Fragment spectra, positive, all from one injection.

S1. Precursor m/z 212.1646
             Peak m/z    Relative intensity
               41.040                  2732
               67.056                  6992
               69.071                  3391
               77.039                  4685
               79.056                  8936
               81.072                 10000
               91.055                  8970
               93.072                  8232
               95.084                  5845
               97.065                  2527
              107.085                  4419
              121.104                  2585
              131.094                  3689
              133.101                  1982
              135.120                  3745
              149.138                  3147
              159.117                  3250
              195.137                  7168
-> Ion C12H22NO2+, likely [M+H]+ of C12H21NO2; structure open. RT = 4.3 min.
Peak assignments: 67.056 C5H7+; 69.071 C5H9+; 77.039 C6H5+; 79.056 C6H7+; 91.055 C7H7+; 97.065 C6H9O+; 107.085 C8H11+; 133.101 C10H13+ (C2H9NO2 lost); 159.117 C12H15+ (2 H2O + NH3 lost); 195.137 C12H19O2+ (NH3 lost)

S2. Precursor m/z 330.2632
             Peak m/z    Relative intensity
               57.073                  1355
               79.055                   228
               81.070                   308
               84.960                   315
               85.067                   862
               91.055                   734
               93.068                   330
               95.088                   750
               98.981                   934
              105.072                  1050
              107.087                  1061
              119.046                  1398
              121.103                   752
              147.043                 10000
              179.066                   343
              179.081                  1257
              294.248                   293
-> Ion formula probably C18H36NO4+. This scan alone may not settle the call. RT = 4.3 min

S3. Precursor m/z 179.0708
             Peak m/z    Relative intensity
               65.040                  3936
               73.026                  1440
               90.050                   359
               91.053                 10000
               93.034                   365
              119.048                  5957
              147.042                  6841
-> Tentatively Methyl 4-hydroxycinnamate, COC(=O)C=Cc1ccc(O)cc1 (C10H10O3, [M+H]+). RT = 4.3 min.
Possible structures for C10H10O3 [M+H]+ (probability): Methyl 4-hydroxycinnamate, COC(=O)C=Cc1ccc(O)cc1 (68%); not listed (32%)
Peak assignments: 65.040 C5H5+; 91.053 C7H7+ (C3H4O3 lost); 119.048 C8H7O+ (C2H4O2 lost)

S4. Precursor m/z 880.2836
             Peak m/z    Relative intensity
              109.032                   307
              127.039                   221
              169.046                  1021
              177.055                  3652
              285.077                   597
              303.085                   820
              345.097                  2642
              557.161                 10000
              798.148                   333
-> [M+NH4]+ of C40H46O21; a weak lead is COc1cc(C=CC(=O)OCC2OC(COC(C)=O)(OC3OC(COC(C)=O)C(OC(C)=O)C(O)C3OC(C)=O)C(OC(=O)C=Cc3ccc(O)c(OC)c3)C2O)ccc1O or something close to it. Likely class: Carboxylic acids and derivatives. RT = 4.3 min.
Possible structures for C40H46O21 [M+NH4]+ (probability): COc1cc(C=CC(=O)OCC2OC(COC(C)=O)(OC3OC(COC(C)=O)C(OC(C)=O)C(O)C3OC(C)=O)C(OC(=O)C=Cc3ccc(O)c(OC)c3)C2O)ccc1O (54%); COc1cc(C=CC(=O)OCC2OC(COC(C)=O)(OC3OC(COC(C)=O)C(O)C(OC(C)=O)C3OC(C)=O)C(OC(=O)C=Cc3ccc(O)c(OC)c3)C2O)ccc1O (17%); COc1cc(C=CC(=O)OCC2OC(COC(C)=O)(OC3OC(COC(C)=O)C(OC(C)=O)C(OC(C)=O)C3O)C(OC(=O)C=Cc3ccc(O)c(OC)c3)C2O)ccc1O (16%); not listed (13%)
Peak assignments: 177.055 C10H9O3+; 285.077 C16H13O5+; 303.085 C16H15O6+; 345.097 C18H17O7+

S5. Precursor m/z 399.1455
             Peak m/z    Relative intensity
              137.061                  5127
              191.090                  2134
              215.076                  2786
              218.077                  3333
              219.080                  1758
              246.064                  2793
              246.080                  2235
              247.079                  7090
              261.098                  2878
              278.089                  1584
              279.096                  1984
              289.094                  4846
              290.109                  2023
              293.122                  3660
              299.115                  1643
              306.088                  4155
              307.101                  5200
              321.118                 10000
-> Ion formula probably C22H23O7+. This scan alone may not settle the call. Some main peaks are unassigned, so the spectrum may be mixed. RT = 4.3 min

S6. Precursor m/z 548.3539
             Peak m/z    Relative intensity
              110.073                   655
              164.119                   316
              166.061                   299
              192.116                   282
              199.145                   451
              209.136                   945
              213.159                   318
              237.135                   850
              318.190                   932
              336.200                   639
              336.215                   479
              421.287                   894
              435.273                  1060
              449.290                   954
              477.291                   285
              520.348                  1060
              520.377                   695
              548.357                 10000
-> Ion C27H46N7O5+, likely [M+H]+ of C27H45N7O5; structure open. This scan alone may not settle the call. RT = 4.4 min.
Peak assignments: 164.119 C9H14N3+; 166.061 C7H8N3O2+; 199.145 C10H19N2O2+; 213.159 C11H21N2O2+; 237.135 C11H17N4O2+; 449.290 C22H37N6O4+ (C5H9NO lost); 548.357 C27H46N7O5+ (precursor)

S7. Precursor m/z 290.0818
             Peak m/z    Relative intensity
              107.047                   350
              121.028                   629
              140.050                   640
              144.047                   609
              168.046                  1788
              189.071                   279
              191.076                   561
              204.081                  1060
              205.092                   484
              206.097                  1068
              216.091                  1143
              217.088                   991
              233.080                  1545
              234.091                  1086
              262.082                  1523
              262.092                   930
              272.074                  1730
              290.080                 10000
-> Ion C18H12NO3+, likely [M+H]+ of C18H11NO3; structure open. RT = 4.4 min

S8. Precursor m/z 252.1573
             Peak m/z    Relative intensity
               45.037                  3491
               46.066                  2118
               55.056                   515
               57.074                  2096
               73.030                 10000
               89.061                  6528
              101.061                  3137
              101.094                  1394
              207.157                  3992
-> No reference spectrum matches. No formula scored well. Small ions: 89.061 C4H9O2+, 73.030 C3H5O2+, 55.056 C4H7+, 46.066 C2H8N+. Commonly read as 89.061 (polyethylene glycol unit), though other structures fit. RT = 4.4 min

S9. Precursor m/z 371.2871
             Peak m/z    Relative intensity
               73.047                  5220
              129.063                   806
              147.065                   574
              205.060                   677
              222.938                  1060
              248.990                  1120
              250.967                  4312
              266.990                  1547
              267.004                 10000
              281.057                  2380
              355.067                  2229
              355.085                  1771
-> Reads as siloxane background ion. RT = 4.4 min

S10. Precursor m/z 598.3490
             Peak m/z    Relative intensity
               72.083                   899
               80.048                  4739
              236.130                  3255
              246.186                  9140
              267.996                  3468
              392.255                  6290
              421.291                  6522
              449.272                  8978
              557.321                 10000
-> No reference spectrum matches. Formula candidates: C31H53NO8P+, score 0.12. RT = 4.4 min

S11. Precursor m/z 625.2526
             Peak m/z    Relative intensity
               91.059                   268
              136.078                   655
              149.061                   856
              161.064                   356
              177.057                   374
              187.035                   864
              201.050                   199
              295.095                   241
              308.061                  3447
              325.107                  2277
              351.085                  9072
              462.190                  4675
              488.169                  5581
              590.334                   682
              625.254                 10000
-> Likely Grossamide or its isomer, COc1cc(C2Oc3c(OC)cc(C=CC(=O)NCCc4ccc(O)cc4)cc3C2C(=O)NCCc2ccc(O)cc2)ccc1O or a close isomer (C36H36N2O8, [M+H]+). Likely class: 2-arylbenzofuran flavonoids. RT = 4.4 min.
Possible structures for C36H36N2O8 [M+H]+ (probability): Grossamide or its isomer, COc1cc(C2Oc3c(OC)cc(C=CC(=O)NCCc4ccc(O)cc4)cc3C2C(=O)NCCc2ccc(O)cc2)ccc1O (34%); COc1cc(C=C(C(=O)NCCc2ccc(O)cc2)C(=Cc2ccc(O)c(OC)c2)C(=O)NCCc2ccc(O)cc2)ccc1O (5%); COc1cc(O)cc(C2Oc3c(OC)cc(C=CC(=O)NCCc4ccc(O)cc4)cc3C2C(=O)NCCc2ccc(O)cc2)c1 (3%); not listed (58%)
Peak assignments: 149.061 C9H9O2+; 187.035 C6H7N2O5+; 488.169 C28H26NO7+; 625.254 C36H37N2O8+ (precursor)

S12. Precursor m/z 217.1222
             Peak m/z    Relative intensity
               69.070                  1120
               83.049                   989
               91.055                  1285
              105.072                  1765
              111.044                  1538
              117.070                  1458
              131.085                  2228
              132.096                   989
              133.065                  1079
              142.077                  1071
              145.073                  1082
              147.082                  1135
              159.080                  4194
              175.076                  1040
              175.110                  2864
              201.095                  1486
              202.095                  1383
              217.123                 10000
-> Ion formula probably C14H17O2+. RT = 4.5 min.
Peak assignments: 69.070 C5H9+; 83.049 C5H7O+; 91.055 C7H7+; 111.044 C6H7O2+; 117.070 C9H9+; 131.085 C10H11+ (C4H6O2 lost); 133.065 C9H9O+ (C5H8O lost); 147.082 C10H11O+ (C4H6O lost); 159.080 C11H11O+ (C3H6O lost); 175.076 C11H11O2+ (C3H6 lost); 175.110 C12H15O+ (C2H2O lost); 217.123 C14H17O2+ (precursor)

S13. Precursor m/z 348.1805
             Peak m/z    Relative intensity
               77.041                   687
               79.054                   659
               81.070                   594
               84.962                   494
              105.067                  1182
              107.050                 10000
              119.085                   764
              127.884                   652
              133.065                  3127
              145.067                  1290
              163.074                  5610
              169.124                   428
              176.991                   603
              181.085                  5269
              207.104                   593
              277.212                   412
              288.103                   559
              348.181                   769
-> Tentatively OCC(O)COc1ccc(Cc2ccc(OCC3CO3)cc2)cc1 (C19H22O5, [M+NH4]+). Likely class: Benzene and substituted derivatives. RT = 4.5 min.
Possible structures for C19H22O5 [M+NH4]+ (probability): OCC(O)COc1ccc(Cc2ccc(OCC3CO3)cc2)cc1 (59%); not listed (41%)
Peak assignments: 79.054 C6H7+; 81.070 C6H9+; 107.050 C7H7O+; 119.085 C9H11+; 133.065 C9H9O+; 145.067 C10H9O+; 163.074 C10H11O2+; 181.085 C10H13O3+; 207.104 C12H15O3+; 348.181 C19H26NO5+ (precursor)

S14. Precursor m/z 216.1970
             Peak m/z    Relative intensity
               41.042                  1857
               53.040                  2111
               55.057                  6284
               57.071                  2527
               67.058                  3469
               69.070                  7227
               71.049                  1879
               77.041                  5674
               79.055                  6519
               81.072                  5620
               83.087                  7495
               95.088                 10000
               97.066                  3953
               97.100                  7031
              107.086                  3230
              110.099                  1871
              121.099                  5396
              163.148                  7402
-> The ion is C12H26NO2+. Some main peaks are unassigned, so the spectrum may be mixed. RT = 4.5 min

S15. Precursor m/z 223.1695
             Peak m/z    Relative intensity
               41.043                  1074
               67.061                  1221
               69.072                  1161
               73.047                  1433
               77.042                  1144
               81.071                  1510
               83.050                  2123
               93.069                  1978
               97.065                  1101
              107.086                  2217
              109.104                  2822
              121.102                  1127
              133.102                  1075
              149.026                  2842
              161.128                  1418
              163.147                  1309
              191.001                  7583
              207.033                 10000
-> Ion C14H23O2+, likely [M+H]+ of C14H22O2; structure open. Some main peaks are unassigned, so the spectrum may be mixed. RT = 4.5 min

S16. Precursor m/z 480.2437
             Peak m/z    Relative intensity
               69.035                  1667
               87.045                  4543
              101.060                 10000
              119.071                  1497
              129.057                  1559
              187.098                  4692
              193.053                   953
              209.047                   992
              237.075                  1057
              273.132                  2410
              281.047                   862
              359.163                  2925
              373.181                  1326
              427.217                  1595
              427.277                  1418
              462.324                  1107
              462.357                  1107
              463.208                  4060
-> Ion C21H38NO11+, likely [M+NH4]+ of C21H34O11; structure open. Likely class: Carboxylic acids and derivatives. This scan alone may not settle the call. RT = 4.5 min.
Possible structures for C21H34O11 [M+NH4]+ (probability): COC(=O)CC(C)OC(=O)CC(C)OC(=O)CC(C)OC(=O)CC(C)OC(=O)CC(C)O (in silico) (10%); COC(C)CC(=O)OC(C)CC(=O)OC(C)CC(=O)OC(C)CC(=O)OC(C)CC(=O)O (in silico) (4%); not listed (86%)
Peak assignments: 69.035 C4H5O+; 87.045 C4H7O2+; 101.060 C5H9O2+; 119.071 C5H11O3+; 187.098 C9H15O4+; 237.075 C12H13O5+; 273.132 C13H21O6+; 427.217 C18H35O11+ (C3H3N lost)

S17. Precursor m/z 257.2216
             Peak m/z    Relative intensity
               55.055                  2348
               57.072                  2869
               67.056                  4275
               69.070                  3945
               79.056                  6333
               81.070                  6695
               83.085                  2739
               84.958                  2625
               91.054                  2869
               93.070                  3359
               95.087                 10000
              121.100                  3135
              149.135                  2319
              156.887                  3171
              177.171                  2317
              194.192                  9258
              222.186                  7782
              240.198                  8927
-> Ion formula probably C14H29N2O2+. Another ion of the same compound would help confirm this. RT = 4.6 min.
Peak assignments: 55.055 C4H7+; 67.056 C5H7+; 69.070 C5H9+; 81.070 C6H9+; 83.085 C6H11+; 91.054 C7H7+; 93.070 C7H9+; 95.087 C7H11+; 121.100 C9H13+; 194.192 C13H24N+ (CH5NO2 lost); 222.186 C14H24NO+ (H2O + NH3 lost); 240.198 C14H26NO2+ (NH3 lost)

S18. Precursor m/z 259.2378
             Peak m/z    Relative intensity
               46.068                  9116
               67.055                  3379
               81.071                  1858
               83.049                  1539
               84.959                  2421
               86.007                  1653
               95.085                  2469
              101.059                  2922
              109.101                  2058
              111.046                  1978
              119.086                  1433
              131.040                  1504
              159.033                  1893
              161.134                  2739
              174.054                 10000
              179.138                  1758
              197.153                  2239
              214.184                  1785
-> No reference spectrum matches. No formula scored well. Small ions: 67.055 C5H7+. RT = 4.6 min

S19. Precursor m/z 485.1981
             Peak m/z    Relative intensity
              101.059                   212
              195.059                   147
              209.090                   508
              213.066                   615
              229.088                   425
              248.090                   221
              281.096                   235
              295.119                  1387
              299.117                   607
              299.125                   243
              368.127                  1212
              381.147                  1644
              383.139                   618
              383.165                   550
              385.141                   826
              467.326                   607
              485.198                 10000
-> The ion is C21H34NaO11+. This scan alone may not settle the call. RT = 4.6 min

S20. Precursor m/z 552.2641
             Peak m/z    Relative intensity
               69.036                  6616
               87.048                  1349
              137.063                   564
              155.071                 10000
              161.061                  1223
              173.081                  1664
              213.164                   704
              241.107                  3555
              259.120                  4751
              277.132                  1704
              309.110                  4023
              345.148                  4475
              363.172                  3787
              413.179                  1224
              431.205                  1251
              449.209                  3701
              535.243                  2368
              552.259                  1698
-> The ion is C24H42NO13+. Likely class: Carboxylic acids and derivatives. This scan alone may not settle the call. RT = 4.6 min.
Peak assignments: 155.071 C8H11O3+; 161.061 C10H9O2+; 173.081 C8H13O4+; 213.164 C16H21+; 241.107 C12H17O5+; 259.120 C12H19O6+; 535.243 C24H39O13+ (NH3 lost); 552.259 C24H42NO13+ (precursor)

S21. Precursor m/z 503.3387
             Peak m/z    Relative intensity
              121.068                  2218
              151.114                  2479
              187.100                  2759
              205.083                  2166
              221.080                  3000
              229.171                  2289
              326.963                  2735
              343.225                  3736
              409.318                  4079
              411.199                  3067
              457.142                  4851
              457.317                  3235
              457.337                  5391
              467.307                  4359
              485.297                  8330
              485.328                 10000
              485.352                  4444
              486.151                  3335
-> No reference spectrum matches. No formula scored well. Losses from the precursor: H2O to 485.328, CH2O2 to 457.337. RT = 4.6 min

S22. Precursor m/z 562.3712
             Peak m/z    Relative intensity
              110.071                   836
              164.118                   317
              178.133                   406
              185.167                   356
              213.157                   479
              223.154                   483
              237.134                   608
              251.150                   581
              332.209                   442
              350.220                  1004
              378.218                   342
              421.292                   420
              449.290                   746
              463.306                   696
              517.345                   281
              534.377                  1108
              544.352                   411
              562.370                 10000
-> Ion C28H48N7O5+, likely [M+H]+ of C28H47N7O5; structure open. Likely class: Carboxylic acids and derivatives. RT = 4.7 min.
Peak assignments: 110.071 C5H8N3+; 164.118 C9H14N3+; 178.133 C10H16N3+; 185.167 C10H21N2O+; 237.134 C11H17N4O2+; 251.150 C12H19N4O2+; 332.209 C17H26N5O2+; 350.220 C17H28N5O3+; 463.306 C23H39N6O4+ (C5H9NO lost); 517.345 C27H45N6O4+ (CH3NO lost); 534.377 C27H48N7O4+ (CO lost); 562.370 C28H48N7O5+ (precursor)

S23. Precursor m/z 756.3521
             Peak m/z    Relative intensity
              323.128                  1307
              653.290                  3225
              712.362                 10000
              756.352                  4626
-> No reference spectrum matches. Formula candidates: C47H50NO8+, score 0.25. Losses from the precursor: CO2 to 712.362. RT = 4.7 min

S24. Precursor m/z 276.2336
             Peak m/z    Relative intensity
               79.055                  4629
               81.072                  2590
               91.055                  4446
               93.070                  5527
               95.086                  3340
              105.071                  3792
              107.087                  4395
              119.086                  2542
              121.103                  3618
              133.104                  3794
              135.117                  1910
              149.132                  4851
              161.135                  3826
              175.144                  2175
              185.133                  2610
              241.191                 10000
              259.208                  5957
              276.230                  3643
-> Ion formula probably C18H30NO+. RT = 4.7 min.
Possible structures for C18H29NO [M+H]+ (probability): Corydendramine B, CCC=CC=CCCC=CC=CC1CCC(O)C(C)N1 (4%); CC12CCC(=O)CC1CCC1C3CCCC3(N)CCC12 (3%); CC12CCCC1C1CCC3NCCC(=O)C3(C)C1CC2 (3%); not listed (90%)
Peak assignments: 79.055 C6H7+; 91.055 C7H7+; 93.070 C7H9+; 95.086 C7H11+; 105.071 C8H9+; 107.087 C8H11+; 119.086 C9H11+; 135.117 C10H15+; 149.132 C11H17+; 259.208 C18H27O+ (NH3 lost); 276.230 C18H30NO+ (precursor)

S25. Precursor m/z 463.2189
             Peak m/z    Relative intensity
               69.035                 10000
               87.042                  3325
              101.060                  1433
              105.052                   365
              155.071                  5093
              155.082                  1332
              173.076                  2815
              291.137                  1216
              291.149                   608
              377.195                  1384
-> Ion C21H35O11+, likely [M+H]+ of C21H34O11; structure open. Likely class: Carboxylic acids and derivatives. RT = 4.7 min.
Possible structures for C21H34O11 [M+H]+ (probability): COC(=O)CC(C)OC(=O)CC(C)OC(=O)CC(C)OC(=O)CC(C)OC(=O)CC(C)O (in silico) (19%); not listed (81%)
Peak assignments: 69.035 C4H5O+; 101.060 C5H9O2+; 155.071 C8H11O3+

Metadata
Source given for the study: unidentified soil organisms
Instrument: TripleTOF 5600
Sample metadata: material: soil; method: positive mode, TripleTOF 5600
Dataset: Nitrogen deposition soil samples
Accession: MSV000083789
